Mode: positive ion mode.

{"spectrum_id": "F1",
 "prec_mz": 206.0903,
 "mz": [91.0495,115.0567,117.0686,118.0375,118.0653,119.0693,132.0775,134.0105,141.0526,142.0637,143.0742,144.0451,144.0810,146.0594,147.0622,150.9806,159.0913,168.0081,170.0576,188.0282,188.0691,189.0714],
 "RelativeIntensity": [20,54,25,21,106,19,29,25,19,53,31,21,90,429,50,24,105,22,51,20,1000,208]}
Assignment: Best ion formula, uncertain: C10H12N3O2+. A better scan would help confirm this. Much of the strong signal is not assigned to this ion. RT 60 s.

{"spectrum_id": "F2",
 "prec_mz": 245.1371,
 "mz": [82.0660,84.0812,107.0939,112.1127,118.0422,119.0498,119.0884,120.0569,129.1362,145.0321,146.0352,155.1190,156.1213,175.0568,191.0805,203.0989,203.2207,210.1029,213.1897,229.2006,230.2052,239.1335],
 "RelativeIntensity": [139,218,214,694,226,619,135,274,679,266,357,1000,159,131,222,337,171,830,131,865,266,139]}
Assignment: Fragments with one fitting formula: 155.1190 C8H15N2O+, 112.1127 C7H14N+, 84.0812 C5H10N+, 82.0660 C5H8N+. Commonly read as 84.0812 (lysine or pipecolate immonium), though other structures fit. No confident formula. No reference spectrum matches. RT 149 s.

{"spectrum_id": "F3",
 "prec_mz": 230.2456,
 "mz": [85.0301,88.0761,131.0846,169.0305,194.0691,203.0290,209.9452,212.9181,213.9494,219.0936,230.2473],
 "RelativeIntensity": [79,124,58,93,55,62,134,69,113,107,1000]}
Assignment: Best ion formula, uncertain: C14H32NO+. A better scan would help confirm this. RT 279 s.

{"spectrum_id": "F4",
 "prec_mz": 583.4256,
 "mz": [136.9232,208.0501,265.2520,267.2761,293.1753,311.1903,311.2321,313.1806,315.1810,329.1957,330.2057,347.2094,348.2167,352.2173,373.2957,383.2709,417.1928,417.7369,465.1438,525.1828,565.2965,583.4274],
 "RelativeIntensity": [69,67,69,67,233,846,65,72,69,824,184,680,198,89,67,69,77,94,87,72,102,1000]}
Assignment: No confident formula. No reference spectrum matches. RT 340 s.

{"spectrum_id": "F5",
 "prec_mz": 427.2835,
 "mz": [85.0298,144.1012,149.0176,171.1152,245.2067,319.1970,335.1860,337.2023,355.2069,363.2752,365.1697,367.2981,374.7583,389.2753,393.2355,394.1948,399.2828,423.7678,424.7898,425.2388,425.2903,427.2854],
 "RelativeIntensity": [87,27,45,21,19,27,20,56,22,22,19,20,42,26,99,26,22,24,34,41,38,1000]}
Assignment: Best ion formula, uncertain: C25H40NaO4+. A better scan would help confirm this. RT 406 s.

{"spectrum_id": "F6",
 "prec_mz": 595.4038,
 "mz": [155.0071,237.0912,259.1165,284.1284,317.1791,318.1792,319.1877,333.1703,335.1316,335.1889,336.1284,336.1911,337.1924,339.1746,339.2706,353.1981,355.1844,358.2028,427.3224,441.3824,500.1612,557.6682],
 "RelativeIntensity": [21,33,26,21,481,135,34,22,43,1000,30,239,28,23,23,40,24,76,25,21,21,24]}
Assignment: Best ion formula, uncertain: C32H61NaO6P+. This ion alone may not settle the call. Much of the strong signal is not assigned to this ion. RT 407 s.

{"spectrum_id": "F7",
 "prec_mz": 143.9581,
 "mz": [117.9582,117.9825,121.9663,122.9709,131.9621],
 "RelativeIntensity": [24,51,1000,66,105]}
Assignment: Reads as inorganic or metal-containing ion. A better scan would help confirm this. RT 554 s.

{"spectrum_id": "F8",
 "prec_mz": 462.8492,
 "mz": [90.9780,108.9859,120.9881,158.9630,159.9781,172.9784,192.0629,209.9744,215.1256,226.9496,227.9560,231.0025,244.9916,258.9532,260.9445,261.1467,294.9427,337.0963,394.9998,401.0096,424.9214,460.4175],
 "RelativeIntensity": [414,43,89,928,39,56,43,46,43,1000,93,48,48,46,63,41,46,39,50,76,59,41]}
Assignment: Reads as inorganic or metal-containing ion. RT 631 s.

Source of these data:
Species: Homo sapiens
Acquired on: impact
Run details: material: feces; extract: ethanol-water (9:1); time: day 6; method: C18 reverse phase, ESI positive, Maxis Impact HD; clinical group: healthy
Title: Malawi Legume Study
Accession: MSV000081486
